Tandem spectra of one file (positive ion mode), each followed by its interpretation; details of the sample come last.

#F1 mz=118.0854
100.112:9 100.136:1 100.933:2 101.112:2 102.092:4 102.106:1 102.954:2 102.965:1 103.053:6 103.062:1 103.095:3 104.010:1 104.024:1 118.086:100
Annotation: Low-mass fragments fit 102.092 C5H12NO+. RT = 1.1 min

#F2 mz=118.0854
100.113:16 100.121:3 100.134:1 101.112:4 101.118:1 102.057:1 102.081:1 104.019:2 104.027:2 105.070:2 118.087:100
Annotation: Ion formula probably C5H12NO2+. RT = 5.5 min

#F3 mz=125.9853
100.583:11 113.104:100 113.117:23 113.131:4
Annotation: Likely inorganic or metal-containing ion. A better scan would help confirm this. (p = 0.68). RT = 8.0 min

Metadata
Study organism: Environmental
Instrument: Agilent 6545 LC/Q-TOF
Sample: material: ex vivo human gut microbiome community
Dataset: Drug metabolism by the human gut microbiome
Accession: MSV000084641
